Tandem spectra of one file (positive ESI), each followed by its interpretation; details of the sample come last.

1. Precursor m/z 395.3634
{"peakList": {"81.0701": [45, "C6H9+"], "84.0810": [100, "C5H10N+"], "95.0856": [17, "C7H11+"], "98.0965": [51, "C6H12N+"], "126.1278": [16, "C8H16N+"], "142.1227": [10, "C8H16NO+"], "195.1857": [10, "C12H23N2+"], "363.3371": [24, "C23H43N2O+ (CH4O lost)"], "378.1572": 10, "395.3636": [93, "C24H47N2O2+ precursor"]}}
Call: C24H47N2O2+; most likely C24H46N2O2 as [M+H]+. No structure assigned. Elutes at 6.2 min.

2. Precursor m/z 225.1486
{"peakList": {"88.0217": 41, "107.0856": [23, "C8H11+ (C5H10O3 lost)"], "119.9937": 20, "123.0805": [100, "C8H11O+ (C5H10O2 lost)"], "125.0961": [8, "C8H13O+ (C5H8O2 lost)"], "137.0962": [19, "C9H13O+ (C4H8O2 lost)"], "147.1169": [21, "C11H15+ (C2H6O3 lost)"], "149.0963": [22, "C10H13O+ (C3H8O2 lost)"], "167.1068": [36, "C10H15O2+ (C3H6O lost)"], "189.1275": [10, "C13H17O+ (2 H2O lost)"]}}
Call: C13H21O3+; most likely C13H20O3 as [M+H]+. No structure assigned. Elutes at 6.2 min.

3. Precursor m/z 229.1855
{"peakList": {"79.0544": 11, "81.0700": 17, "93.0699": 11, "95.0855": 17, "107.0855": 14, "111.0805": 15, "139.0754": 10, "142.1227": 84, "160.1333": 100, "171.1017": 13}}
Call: No confident match or formula. Elutes at 6.4 min.

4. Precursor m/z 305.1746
{"peakList": {"151.0755": [16, "C9H11O2+ (C9H14O2 lost)"], "178.0945": 22, "189.0911": [26, "C12H13O2+ (C6H12O2 lost)"], "227.1432": [28, "C16H19O+ (C2H6O3 lost)"], "231.1015": [26, "C14H15O3+ (C4H10O lost)"], "238.1156": 73, "245.1535": [28, "C16H21O2+ (C2H4O2 lost)"], "269.1535": [16, "C18H21O2+ (2 H2O lost)"], "287.1644": [41, "C18H23O3+ (H2O lost)"], "305.1749": [100, "C18H25O4+ precursor"]}}
Call: The ion is C18H25O4+. Elutes at 6.7 min.

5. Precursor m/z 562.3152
{"peakList": {"93.0701": [5, "C7H9+"], "100.1123": [6, "C6H14N+"], "144.1022": [7, "C7H14NO2+"], "236.1494": [9, "C10H22NO5+"], "414.2489": 31, "490.3175": [6, "C28H44NO6+ (C4HNa lost)"], "508.3272": 22, "526.3387": 24, "544.3099": 5, "562.3150": [100, "C32H45NNaO6+ precursor"]}}
Call: Tentative composition C32H45NNaO6+. Another ion of the same compound would help confirm this. Elutes at 7.3 min.

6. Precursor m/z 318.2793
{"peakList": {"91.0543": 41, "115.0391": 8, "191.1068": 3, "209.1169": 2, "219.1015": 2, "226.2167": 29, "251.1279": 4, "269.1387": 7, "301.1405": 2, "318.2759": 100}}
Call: Formula candidates: C21H36NO+, score 0.52. If right, neutral C21H35NO, [M+H]+. Assuming C21H36NO+: fragment formulas: 226.2167 C14H28NO+, 91.0543 C7H7+. Elutes at 7.5 min.

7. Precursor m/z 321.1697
{"peakList": {"91.0544": [47, "C7H7+"], "167.0706": [47, "C9H11O3+ (C9H14O2 lost)"], "243.1385": [52, "C16H19O2+ (C2H6O3 lost)"], "257.1541": [39, "C17H21O2+ (CH2O2 + H2O lost)"], "261.1487": [54, "C16H21O3+ (C2H4O2 lost)"], "275.1643": [38, "C17H23O3+ (CH2O2 lost)"], "285.1487": [39, "C18H21O3+ (2 H2O lost)"], "303.1591": [75, "C18H23O4+ (H2O lost)"], "304.1625": 100, "321.1693": [96, "C18H25O5+ precursor"]}}
Call: C18H25O5+; most likely C18H24O5 as [M+H]+. No structure assigned. Elutes at 7.8 min.

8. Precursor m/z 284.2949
{"peakList": {"107.0857": [4, "C8H11+ (C10H27NO lost)"], "125.0962": [6, "C8H13O+ (C10H25N lost)"], "126.0996": 6, "127.1118": [84, "C8H15O+ (C10H23N lost)"], "158.1904": [9, "C10H24N+ (C8H14O lost)"], "166.0945": 4, "224.1363": 8, "249.1488": 6, "267.1591": 6, "284.2950": [100, "C18H38NO+ precursor"]}}
Call: C18H38NO+; most likely C18H37NO as [M+H]+. No structure assigned. Elutes at 7.8 min.

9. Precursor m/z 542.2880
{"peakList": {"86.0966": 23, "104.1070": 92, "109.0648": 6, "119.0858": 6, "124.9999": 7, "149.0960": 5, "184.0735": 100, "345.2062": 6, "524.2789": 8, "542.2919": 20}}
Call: Formula candidates: C27H45NO8P+, score 0.87. Assuming C27H45NO8P+: fragments: 524.2789 C27H43NO7P+, 345.2062 C21H29O4+, 184.0735 C5H15NO4P+, 149.0960 C10H13O+, 124.9999 C2H6O4P+, 119.0858 C9H11+, 109.0648 C7H9O+, 104.1070 C5H14NO+, 86.0966 C5H12N+. Elutes at 8.0 min.

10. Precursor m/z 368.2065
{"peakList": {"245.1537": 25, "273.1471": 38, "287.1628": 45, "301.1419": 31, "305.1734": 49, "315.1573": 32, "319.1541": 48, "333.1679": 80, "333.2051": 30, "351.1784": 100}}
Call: The ion is C19H30NO6+. This scan alone may not settle the call. Elutes at 8.0 min.

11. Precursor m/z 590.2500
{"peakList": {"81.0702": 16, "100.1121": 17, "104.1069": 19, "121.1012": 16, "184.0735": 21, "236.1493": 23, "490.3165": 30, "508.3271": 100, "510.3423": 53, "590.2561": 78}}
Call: By mass alone: 121.1012 C9H13+, 104.1069 C5H14NO+, 100.1121 C6H14N+, 81.0702 C6H9+. Possible markers: 104.1069 (choline). Elutes at 8.1 min.

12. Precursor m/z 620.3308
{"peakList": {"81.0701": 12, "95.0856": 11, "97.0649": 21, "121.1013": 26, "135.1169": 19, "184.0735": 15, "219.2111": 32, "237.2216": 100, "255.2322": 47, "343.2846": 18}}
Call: Formula candidates: C33H47N3NaO7+, score 0.11. By mass alone: 135.1169 C10H15+, 121.1013 C9H13+, 97.0649 C6H9O+, 95.0856 C7H11+, 81.0701 C6H9+. Elutes at 8.3 min.

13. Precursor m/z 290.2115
{"peakList": {"91.0543": [24, "C7H7+ (C11H21NO2 lost)"], "117.0700": [65, "C9H9+ (C9H19NO2 lost)"], "122.0813": 17, "129.0699": [17, "C10H9+ (C8H19NO2 lost)"], "131.0856": [42, "C10H11+ (C8H17NO2 lost)"], "143.0857": [36, "C11H11+ (C7H17NO2 lost)"], "157.1014": [34, "C12H13+ (C6H15NO2 lost)"], "242.2481": 100, "248.2012": [35, "C16H26NO+ (C2H2O lost)"], "290.2119": [85, "C18H28NO2+ precursor"]}}
Call: The ion is C18H28NO2+. Elutes at 8.3 min.

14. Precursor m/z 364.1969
{"peakList": {"105.0701": [5, "C8H9+"], "111.0442": [5, "C6H7O2+"], "119.0856": [4, "C9H11+"], "131.0857": [5, "C10H11+"], "134.0966": 7, "155.0704": [19, "C8H11O3+"], "164.1070": [4, "C10H14NO+"], "187.0966": [100, "C9H15O4+ (C7H15NO4 lost)"], "329.1752": 8, "347.1855": 9}}
Call: C16H30NO8+; most likely C16H26O8 as [M+NH4]+. No structure assigned. Elutes at 8.4 min.
Structure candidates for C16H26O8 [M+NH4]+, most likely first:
- COC(=O)CCCCC(=O)OCCOC(=O)CCCCC(=O)OC (in silico) 0.13
- COC(=O)CCCCC(=O)COCOC(=O)CCCCC(=O)OC 0.05
- not listed 0.82

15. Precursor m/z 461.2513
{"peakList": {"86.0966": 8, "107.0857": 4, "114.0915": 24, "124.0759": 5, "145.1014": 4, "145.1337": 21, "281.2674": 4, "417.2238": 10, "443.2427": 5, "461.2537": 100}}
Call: Formula candidates: C22H33N6O5+, score 0.20. By mass alone: 145.1337 C7H17N2O+, 145.1014 C11H13+, 124.0759 C7H10NO+, 114.0915 C6H12NO+, 107.0857 C8H11+, 86.0966 C5H12N+. Possible markers: 86.0966 (leucine or isoleucine immonium). Elutes at 8.6 min.

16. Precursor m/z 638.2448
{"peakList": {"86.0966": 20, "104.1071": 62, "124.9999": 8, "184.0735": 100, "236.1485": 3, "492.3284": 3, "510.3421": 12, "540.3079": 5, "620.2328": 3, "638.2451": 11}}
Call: By mass alone: 104.1071 C5H14NO+, 86.0966 C5H12N+. Possible markers: 104.1071 (choline). Elutes at 8.6 min.

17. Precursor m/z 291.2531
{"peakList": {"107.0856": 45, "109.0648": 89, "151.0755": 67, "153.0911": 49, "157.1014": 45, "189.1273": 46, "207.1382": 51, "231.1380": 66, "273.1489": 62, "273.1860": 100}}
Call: Tentative composition C16H35O4+. This spectrum alone may not be enough to confirm it. Elutes at 8.7 min.

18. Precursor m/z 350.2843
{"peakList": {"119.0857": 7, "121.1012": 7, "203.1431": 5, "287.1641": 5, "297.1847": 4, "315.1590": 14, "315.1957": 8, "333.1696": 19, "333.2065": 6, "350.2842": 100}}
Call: By mass alone: 121.1012 C9H13+, 119.0857 C9H11+. Elutes at 8.8 min.

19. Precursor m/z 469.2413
{"peakList": {"81.0701": [8, "C6H9+"], "95.0492": [7, "C6H7O+"], "95.0857": [10, "C7H11+"], "107.0857": [12, "C8H11+"], "109.0650": [9, "C7H9O+"], "109.1015": [8, "C8H13+"], "119.0857": [8, "C9H11+"], "145.1011": [7, "C11H13+"], "236.1496": 13, "469.2430": [100, "C22H38NaO9+ precursor"]}}
Call: C22H38NaO9+; most likely C22H38O9 as [M+Na]+. No structure assigned. Another ion of the same compound would help confirm this. Elutes at 9.2 min.

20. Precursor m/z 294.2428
{"peakList": {"107.0855": [5, "C8H11+ (C10H21NO2 lost)"], "122.0600": [12, "C7H8NO+ (C11H24O lost)"], "123.0681": 5, "217.0858": 7, "221.1173": 11, "259.1696": 11, "262.1801": 7, "276.2323": [100, "C18H30NO+ (H2O lost)"], "277.1796": 15, "294.2428": [74, "C18H32NO2+ precursor"]}}
Call: C18H32NO2+; most likely C18H31NO2 as [M+H]+. No structure assigned. Elutes at 9.3 min.

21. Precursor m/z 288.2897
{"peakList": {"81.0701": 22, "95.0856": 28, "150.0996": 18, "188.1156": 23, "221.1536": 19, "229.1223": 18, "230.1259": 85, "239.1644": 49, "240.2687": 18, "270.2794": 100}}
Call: Tentative composition C17H38NO2+. Elutes at 9.4 min.

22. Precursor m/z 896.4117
{"peakList": {"87.0442": [17, "C4H7O2+"], "91.8936": 8, "119.0861": [9, "C9H11+"], "147.1170": [8, "C11H15+"], "155.0704": [100, "C8H11O3+"], "173.0807": [12, "C8H13O4+"], "184.0737": [18, "C9H12O4+•"], "241.1067": [13, "C12H17O5+"], "259.1177": [8, "C12H19O6+"], "345.1546": [14, "C16H25O8+"]}}
Call: Tentatively CC(O)CC(=O)OC(C)CC(=O)OC(C)CC(=O)OC(C)CC(=O)OC(C)CC(=O)OC(C)CC(=O)OC(C)CC(=O)OC(C)CC(=O)OC(C)CC(=O)OC(C)CC(=O)O (C40H62O21, [M+NH4]+). Elutes at 9.7 min.
Structure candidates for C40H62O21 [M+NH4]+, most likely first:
- CC(O)CC(=O)OC(C)CC(=O)OC(C)CC(=O)OC(C)CC(=O)OC(C)CC(=O)OC(C)CC(=O)OC(C)CC(=O)OC(C)CC(=O)OC(C)CC(=O)OC(C)CC(=O)O 0.54
- not listed 0.46

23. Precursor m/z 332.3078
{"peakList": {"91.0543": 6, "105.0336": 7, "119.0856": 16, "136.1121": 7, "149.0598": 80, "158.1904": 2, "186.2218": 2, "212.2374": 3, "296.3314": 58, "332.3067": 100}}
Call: Neutral losses: HCl to 296.3314. By mass alone: 136.1121 C9H14N+, 119.0856 C9H11+, 91.0543 C7H7+. Elutes at 9.8 min.

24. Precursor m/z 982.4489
{"peakList": {"86.0967": 5, "87.0443": [10, "C4H7O2+"], "91.0539": 4, "95.0856": 4, "155.0703": [100, "C8H11O3+"], "173.0808": [6, "C8H13O4+"], "184.0737": 8, "241.1067": [11, "C12H17O5+"], "259.1176": [11, "C12H19O6+"], "345.1540": [14, "C16H25O8+"]}}
Call: C44H72NO23+; most likely C44H68O23 as [M+NH4]+. No structure assigned. Elutes at 9.9 min.
Structure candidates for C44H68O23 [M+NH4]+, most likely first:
- CC(O)CC(=O)OC(C)CC(=O)OC(C)CC(=O)OC(C)CC(=O)OC(C)CC(=O)OC(C)CC(=O)OC(C)CC(=O)OC(C)CC(=O)OC(C)CC(=O)OC(C)CC(=O)OC(C)CC(=O)O (in silico) 0.20
- not listed 0.80

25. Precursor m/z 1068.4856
{"peakList": {"87.0443": [10, "C4H7O2+"], "91.8927": 7, "155.0703": [100, "C8H11O3+"], "241.1067": [10, "C12H17O5+"], "259.1187": [10, "C12H19O6+"], "345.1540": [10, "C16H25O8+"], "466.2405": 5, "710.9752": 6, "807.2162": 6, "1054.6122": 5}}
Call: C48H78NO25+; most likely C48H74O25 as [M+NH4]+. No structure assigned. Class: Carboxylic acids and derivatives. Elutes at 10.0 min.
Structure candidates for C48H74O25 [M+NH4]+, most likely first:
- CC(O)CC(=O)OC(C)CC(=O)OC(C)CC(=O)OC(C)CC(=O)OC(C)CC(=O)OC(C)CC(=O)OC(C)CC(=O)OC(C)CC(=O)OC(C)CC(=O)OC(C)CC(=O)OC(C)CC(=O)OC(C)CC(=O)O (in silico) 0.21
- not listed 0.79

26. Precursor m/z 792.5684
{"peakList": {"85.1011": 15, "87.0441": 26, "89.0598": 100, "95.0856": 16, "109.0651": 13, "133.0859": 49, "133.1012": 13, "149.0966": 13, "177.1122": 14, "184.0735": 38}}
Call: By mass alone: 149.0966 C10H13O+, 133.1012 C10H13+, 133.0859 C6H13O3+, 109.0651 C7H9O+, 95.0856 C7H11+, 89.0598 C4H9O2+, 87.0441 C4H7O2+, 85.1011 C6H13+. Possible markers: 133.0859 (polyethylene glycol unit), 89.0598 (polyethylene glycol unit). Elutes at 10.1 min.

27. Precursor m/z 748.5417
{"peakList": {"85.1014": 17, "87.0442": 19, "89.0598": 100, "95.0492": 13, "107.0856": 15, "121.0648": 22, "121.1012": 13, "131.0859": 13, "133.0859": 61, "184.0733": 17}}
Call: By mass alone: 133.0859 C6H13O3+, 131.0859 C10H11+, 121.1012 C9H13+, 121.0648 C8H9O+, 107.0856 C8H11+, 95.0492 C6H7O+, 89.0598 C4H9O2+, 87.0442 C4H7O2+, 85.1014 C6H13+. Possible markers: 133.0859 (polyethylene glycol unit), 89.0598 (polyethylene glycol unit). Elutes at 10.1 min.

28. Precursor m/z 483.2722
{"peakList": {"81.0701": [13, "C6H9+"], "83.0857": [8, "C6H11+"], "95.0857": [13, "C7H11+"], "97.1013": [7, "C7H13+"], "107.0854": [9, "C8H11+"], "109.1013": [9, "C8H13+"], "121.1012": [10, "C9H13+"], "135.1169": [9, "C10H15+"], "311.2583": [100, "C19H35O3+ (C3H9O6P lost)"], "483.2688": [8, "C22H44O9P+ precursor"]}}
Call: C22H44O9P+; most likely C22H43O9P as [M+H]+. No structure assigned. Class: Glycerophospholipids. Elutes at 10.3 min.

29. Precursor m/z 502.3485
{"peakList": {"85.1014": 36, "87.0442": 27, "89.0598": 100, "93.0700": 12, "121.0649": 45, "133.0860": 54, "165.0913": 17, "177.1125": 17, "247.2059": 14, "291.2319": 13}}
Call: Formula candidates: C25H48N3O7+, score 0.21. By mass alone: 165.0913 C10H13O2+, 133.0860 C6H13O3+, 121.0649 C8H9O+, 93.0700 C7H9+, 89.0598 C4H9O2+, 87.0442 C4H7O2+, 85.1014 C6H13+. Possible markers: 133.0860 (polyethylene glycol unit), 89.0598 (polyethylene glycol unit). Elutes at 10.4 min.

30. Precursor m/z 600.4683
{"peakList": {"87.0442": [7, "C4H7O2+"], "89.0598": [100, "C4H9O2+"], "131.0704": 3, "133.0860": [72, "C6H13O3+"], "177.1123": [21, "C8H17O4+"], "221.1385": [4, "C10H21O5+"], "283.1756": 3, "327.2014": 3, "371.2283": 3, "415.2540": [28, "C18H39O10+ (C12H27N lost)"]}}
Call: [M+NH4]+ of C30H62O10; probably Polidocanol, CCCCCCCCCCCCOCCOCCOCCOCCOCCOCCOCCOCCOCCO or a near isomer. Elutes at 10.4 min.
Structure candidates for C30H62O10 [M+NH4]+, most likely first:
- Polidocanol, CCCCCCCCCCCCOCCOCCOCCOCCOCCOCCOCCOCCOCCO 0.86
- not listed 0.14

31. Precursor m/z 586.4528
{"peakList": {"85.1014": [18, "C6H13+"], "87.0442": [9, "C4H7O2+"], "89.0598": [100, "C4H9O2+"], "97.0649": [8, "C6H9O+"], "107.0854": [7, "C8H11+"], "117.0911": [10, "C6H13O2+"], "133.0860": [58, "C6H13O3+"], "177.1129": [15, "C8H17O4+"], "523.2836": 11, "569.4271": [8, "C29H61O10+ (NH3 lost)"]}}
Call: Tentatively CCCCCCCCCCCOCCOCCOCCOCCOCCOCCOCCOCCOCCO or a related isomer (C29H60O10, [M+NH4]+). Elutes at 10.5 min.
Structure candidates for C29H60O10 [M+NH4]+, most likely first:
- CCCCCCCCCCCOCCOCCOCCOCCOCCOCCOCCOCCOCCO 0.64
- not listed 0.36

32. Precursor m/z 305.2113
{"peakList": {"85.1014": [18, "C6H13+"], "89.0598": 100, "107.0704": 4, "133.0860": 19, "151.0966": 32}}
Call: The ion is C19H29O3+. This scan alone may not settle the call. Elutes at 10.5 min.

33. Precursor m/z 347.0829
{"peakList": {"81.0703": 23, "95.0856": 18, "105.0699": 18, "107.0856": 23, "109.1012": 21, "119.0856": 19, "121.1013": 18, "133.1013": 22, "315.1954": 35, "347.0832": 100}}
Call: By mass alone: 133.1013 C10H13+, 121.1013 C9H13+, 119.0856 C9H11+, 109.1012 C8H13+, 107.0856 C8H11+, 105.0699 C8H9+, 95.0856 C7H11+, 81.0703 C6H9+. Elutes at 10.6 min.

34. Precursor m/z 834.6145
{"peakList": {"87.0441": [17, "C4H7O2+"], "89.0598": [100, "C4H9O2+"], "131.0703": [5, "C6H11O3+"], "133.0859": [59, "C6H13O3+"], "175.0960": [4, "C8H15O4+"], "177.1127": [16, "C8H17O4+"], "221.1377": [4, "C10H21O5+"], "283.1766": 2, "301.9420": 3, "635.3888": 4}}
Call: Tentatively CCCCCCCCCCCCCOCCOCCOCCOCCOCCOCCOCCOCCOCCOCCOCCOCCOCCOCCO or a related isomer (C41H84O15, [M+NH4]+). Elutes at 10.8 min.
Structure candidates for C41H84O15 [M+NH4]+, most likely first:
- CCCCCCCCCCCCCOCCOCCOCCOCCOCCOCCOCCOCCOCCOCCOCCOCCOCCOCCO 0.68
- not listed 0.32

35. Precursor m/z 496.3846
{"peakList": {"85.1013": [9, "C6H13+"], "89.0598": [22, "C4H9O2+"], "97.1012": 3, "117.0546": [100, "C5H9O3+"], "133.0860": [6, "C6H13O3+"], "161.0809": [11, "C7H13O4+"], "177.1118": [4, "C8H17O4+"], "257.2475": [5, "C16H33O2+"], "311.1698": [8, "C13H27O8+ (C12H27N lost)"], "496.3900": [8, "C25H54NO8+ precursor"]}}
Call: [M+NH4]+ of C25H50O8; probably CCCCCCCCCCCCOCCOCCOCCOCCOCCOCC(=O)OC or a near isomer. Elutes at 11.0 min.
Structure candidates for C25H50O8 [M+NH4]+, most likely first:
- CCCCCCCCCCCCOCCOCCOCCOCCOCCOCC(=O)OC 0.74
- not listed 0.26

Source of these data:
Source given for the study: Ocean Environmental Samples
MS platform: Q Exactive
Sample: method: Q Exactive LC-MS
Data set: 220420 PlumesBlooms EnvMetabOrbi
Accession: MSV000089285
